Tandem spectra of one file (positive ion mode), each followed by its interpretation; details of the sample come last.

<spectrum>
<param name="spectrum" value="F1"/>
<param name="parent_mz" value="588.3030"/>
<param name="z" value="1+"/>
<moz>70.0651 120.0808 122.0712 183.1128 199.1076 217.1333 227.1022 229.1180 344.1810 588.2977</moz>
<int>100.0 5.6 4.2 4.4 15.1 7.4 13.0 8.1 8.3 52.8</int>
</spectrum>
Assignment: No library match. Formula: undetermined. Small ions: 120.0808 C8H10N+, 70.0651 C4H8N+. Possible markers: 70.0651 (proline immonium). Eluted at 4.3 min.

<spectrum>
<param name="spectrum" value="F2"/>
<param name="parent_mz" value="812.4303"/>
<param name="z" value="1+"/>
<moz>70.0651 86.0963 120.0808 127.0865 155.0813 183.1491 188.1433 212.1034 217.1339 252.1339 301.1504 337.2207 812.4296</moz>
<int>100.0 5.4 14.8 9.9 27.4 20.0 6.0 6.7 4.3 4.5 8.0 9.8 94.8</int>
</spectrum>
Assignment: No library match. Formula: undetermined. Small ions: 127.0865 C6H11N2O+, 120.0808 C8H10N+, 86.0963 C5H12N+, 70.0651 C4H8N+. Possible markers: 70.0651 (proline immonium). Eluted at 4.3 min.

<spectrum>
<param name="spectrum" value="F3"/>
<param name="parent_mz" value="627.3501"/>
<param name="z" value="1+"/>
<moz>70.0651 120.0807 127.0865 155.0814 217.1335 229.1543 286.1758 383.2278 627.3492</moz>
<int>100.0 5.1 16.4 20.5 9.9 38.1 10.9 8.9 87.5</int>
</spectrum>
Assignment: Likely Isoleucine, L-prolyl-phenylalanyl-prolylglycyl-prolyl-, CCC(C)C(NC(=O)C1CCCN1C(=O)CNC(=O)C1CCCN1C(=O)C(Cc1ccccc1)NC(=O)C1CCCN1)C(=O)O or a close isomer (C32H46N6O7, [M+H]+). Class: Polypeptides. Eluted at 4.5 min.
Peak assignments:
  70.0651: C4H8N+
  120.0807: C8H10N+
  127.0865: C6H11N2O+
  155.0814: C7H11N2O2+
  217.1335: C13H17N2O+
  229.1543: C11H21N2O3+
  286.1758: C13H24N3O4+
  383.2278: C18H31N4O5+
  627.3492: precursor
Ranked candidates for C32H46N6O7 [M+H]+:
  Isoleucine, L-prolyl-phenylalanyl-prolylglycyl-prolyl-, CCC(C)C(NC(=O)C1CCCN1C(=O)CNC(=O)C1CCCN1C(=O)C(Cc1ccccc1)NC(=O)C1CCCN1)C(=O)O, p=0.74
  something else, p=0.26

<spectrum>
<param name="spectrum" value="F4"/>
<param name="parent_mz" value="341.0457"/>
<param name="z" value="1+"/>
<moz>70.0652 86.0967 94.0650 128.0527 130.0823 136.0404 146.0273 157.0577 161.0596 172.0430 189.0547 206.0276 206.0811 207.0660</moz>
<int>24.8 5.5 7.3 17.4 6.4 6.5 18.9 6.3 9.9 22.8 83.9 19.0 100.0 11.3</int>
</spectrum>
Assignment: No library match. Formula: undetermined. Small ions: 94.0650 C6H8N+, 86.0967 C5H12N+, 70.0652 C4H8N+. Possible markers: 70.0652 (proline immonium). Eluted at 4.6 min.

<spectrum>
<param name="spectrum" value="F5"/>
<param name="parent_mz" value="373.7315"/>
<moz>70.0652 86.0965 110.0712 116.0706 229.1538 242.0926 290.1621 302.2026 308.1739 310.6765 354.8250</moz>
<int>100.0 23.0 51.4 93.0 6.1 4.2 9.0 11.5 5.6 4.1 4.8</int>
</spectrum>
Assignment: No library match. Formula: undetermined. Small ions: 116.0706 C5H10NO2+, 110.0712 C5H8N3+, 86.0965 C5H12N+, 70.0652 C4H8N+. Possible markers: 110.0712 (histidine immonium), 86.0965 (leucine or isoleucine immonium), 70.0652 (proline immonium). Eluted at 4.6 min.

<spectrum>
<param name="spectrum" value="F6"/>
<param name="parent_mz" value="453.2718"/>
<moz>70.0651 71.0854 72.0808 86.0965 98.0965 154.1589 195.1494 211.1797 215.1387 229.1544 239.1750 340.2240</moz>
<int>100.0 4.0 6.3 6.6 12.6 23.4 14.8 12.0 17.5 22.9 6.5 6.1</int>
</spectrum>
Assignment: C22H37N4O6+; most likely C22H36N4O6 as [M+H]+. No structure assigned. This scan alone may not settle the call. Eluted at 4.8 min.
Peak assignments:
  70.0651: C4H8N+
  71.0854: C5H11+
  72.0808: C4H10N+
  86.0965: C5H12N+
  98.0965: C6H12N+
  154.1589: C10H20N+
  195.1494: C11H19N2O+
  211.1797: C12H23N2O+
  215.1387: C10H19N2O3+
  229.1544: C11H21N2O3+
  239.1750: C13H23N2O2+
  340.2240: C17H30N3O4+

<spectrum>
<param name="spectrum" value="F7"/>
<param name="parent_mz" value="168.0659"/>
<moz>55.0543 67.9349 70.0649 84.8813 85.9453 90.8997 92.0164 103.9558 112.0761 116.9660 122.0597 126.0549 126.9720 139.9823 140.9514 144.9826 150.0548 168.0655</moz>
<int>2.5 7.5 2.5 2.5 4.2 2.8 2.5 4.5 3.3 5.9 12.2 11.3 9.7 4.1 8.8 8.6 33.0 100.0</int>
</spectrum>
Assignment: C8H10NO3+; most likely C8H9NO3 as [M+H]+. No structure assigned. Eluted at 5.0 min.
Peak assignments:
  55.0543: C4H7+
  70.0649: C4H8N+ (C4H2O3 lost)
  112.0761: C6H10NO+ (C2O2 lost)
  122.0597: C7H8NO+ (CH2O2 lost)
  126.0549: C6H8NO2+ (C2H2O lost)
  150.0548: C8H8NO2+ (H2O lost)
  168.0655: precursor

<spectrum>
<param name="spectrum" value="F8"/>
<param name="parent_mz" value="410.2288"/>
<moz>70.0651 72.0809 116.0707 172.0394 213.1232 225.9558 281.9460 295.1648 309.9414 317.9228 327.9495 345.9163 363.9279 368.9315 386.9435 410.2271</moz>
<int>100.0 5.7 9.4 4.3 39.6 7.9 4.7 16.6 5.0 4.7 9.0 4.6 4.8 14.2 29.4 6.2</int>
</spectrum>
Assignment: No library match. Tentative formulas, best first: C20H32N3O6+ (48% of fragment height). Small ions: 116.0707 C5H10NO2+, 72.0809 C4H10N+, 70.0651 C4H8N+. Possible markers: 70.0651 (proline immonium). Eluted at 5.2 min.

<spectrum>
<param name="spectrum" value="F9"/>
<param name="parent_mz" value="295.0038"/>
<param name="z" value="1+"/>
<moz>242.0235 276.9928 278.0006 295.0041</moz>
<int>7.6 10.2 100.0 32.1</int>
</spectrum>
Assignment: Tentative composition C13H9Cl2N2O2+. Eluted at 5.7 min.
Peak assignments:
  276.9928: C13H7Cl2N2O+ (H2O lost)
  278.0006: C13H8Cl2N2O+•
  295.0041: precursor
Ranked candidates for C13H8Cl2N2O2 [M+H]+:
  1,3-dichloro-7-nitro-9H-fluoren-2-amine, Nc1c(Cl)cc2c(c1Cl)Cc1cc([N+](=O)[O-])ccc1-2, p=0.12
  [O-][N+]1=Nc2cc(Cl)ccc2C(O)c2ccc(Cl)cc21, p=0.03
  something else, p=0.85

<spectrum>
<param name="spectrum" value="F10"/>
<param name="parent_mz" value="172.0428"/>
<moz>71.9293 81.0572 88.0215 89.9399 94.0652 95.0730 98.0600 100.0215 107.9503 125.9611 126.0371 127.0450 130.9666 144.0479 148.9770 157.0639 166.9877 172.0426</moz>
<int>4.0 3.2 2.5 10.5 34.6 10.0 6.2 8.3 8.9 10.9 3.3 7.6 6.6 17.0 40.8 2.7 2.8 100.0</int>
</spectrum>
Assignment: The ion is C7H10NO2S+. Eluted at 5.9 min.
Peak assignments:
  88.0215: C3H6NS+ (C4H4O2 lost)
  94.0652: C6H8N+ (CH2O2S lost)
  98.0600: C5H8NO+ (C2H2OS lost)
  100.0215: C4H6NS+ (C3H4O2 lost)
  126.0371: C6H8NS+ (CH2O2 lost)
  144.0479: C6H10NOS+ (CO lost)
  172.0426: precursor

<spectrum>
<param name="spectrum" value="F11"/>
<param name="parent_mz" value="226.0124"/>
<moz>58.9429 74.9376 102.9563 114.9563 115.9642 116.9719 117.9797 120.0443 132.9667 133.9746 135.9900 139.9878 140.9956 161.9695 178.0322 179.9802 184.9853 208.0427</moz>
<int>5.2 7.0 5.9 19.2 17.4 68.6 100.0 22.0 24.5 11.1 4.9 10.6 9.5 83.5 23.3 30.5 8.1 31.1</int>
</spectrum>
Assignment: Likely inorganic or metal-containing ion. Eluted at 6.0 min.

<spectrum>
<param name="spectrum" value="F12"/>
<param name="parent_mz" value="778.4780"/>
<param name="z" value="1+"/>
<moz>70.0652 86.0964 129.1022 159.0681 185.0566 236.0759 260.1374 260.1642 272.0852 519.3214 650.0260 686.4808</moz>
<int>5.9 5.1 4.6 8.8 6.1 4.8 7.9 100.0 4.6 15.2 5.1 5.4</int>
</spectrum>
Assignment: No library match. Formula: undetermined. Small ions: 86.0964 C5H12N+, 70.0652 C4H8N+. Eluted at 6.0 min.

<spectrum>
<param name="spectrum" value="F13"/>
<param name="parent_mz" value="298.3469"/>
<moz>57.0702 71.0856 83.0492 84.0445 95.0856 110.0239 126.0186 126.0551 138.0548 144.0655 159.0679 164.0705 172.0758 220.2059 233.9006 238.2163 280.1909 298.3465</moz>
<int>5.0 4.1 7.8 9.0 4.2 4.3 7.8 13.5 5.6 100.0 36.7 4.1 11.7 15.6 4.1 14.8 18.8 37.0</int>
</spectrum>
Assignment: Tentative composition C20H44N+. Some main peaks are unassigned, so the spectrum may be mixed. Eluted at 7.2 min.

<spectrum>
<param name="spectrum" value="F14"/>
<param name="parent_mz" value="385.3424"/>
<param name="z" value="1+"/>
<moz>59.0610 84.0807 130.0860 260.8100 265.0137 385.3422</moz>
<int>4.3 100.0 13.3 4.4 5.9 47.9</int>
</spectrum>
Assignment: Tentatively Lys-C16:0, CCCCCCCCCCCCCCCC(=O)NC(CCCCN)C(=O)O or a related isomer (C22H44N2O3, [M+H]+). Class: Carboxylic acids and derivatives. Eluted at 7.3 min.
Peak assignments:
  59.0610: C2H7N2+
  84.0807: C5H10N+
  130.0860: C6H12NO2+
  385.3422: precursor
Ranked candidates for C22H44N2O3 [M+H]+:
  Lys-C16:0, CCCCCCCCCCCCCCCC(=O)NC(CCCCN)C(=O)O, p=0.51
  2-amino-6-(hexadecanoylamino)hexanoic acid, CCCCCCCCCCCCCCCC(=O)NCCCCC(N)C(=O)O, p=0.26
  something else, p=0.23

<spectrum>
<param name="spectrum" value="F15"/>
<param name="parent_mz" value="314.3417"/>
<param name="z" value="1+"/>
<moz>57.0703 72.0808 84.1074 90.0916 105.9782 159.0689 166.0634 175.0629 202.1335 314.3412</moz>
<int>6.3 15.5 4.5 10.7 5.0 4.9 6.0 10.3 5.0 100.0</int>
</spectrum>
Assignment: Tentative composition C20H44NO+. Eluted at 7.3 min.

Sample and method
Species: Pseudomonas aeruginosa
Mass spectrometer: Q Exactive
Health: cystic fibrosis clinical isolate
Medium: Lysogeny Broth (LB)
Material: culture
Extract: ethyl acetate then methanol
Strain: isolate VVP3
Project: P aeruginosa specialized metabolome
MassIVE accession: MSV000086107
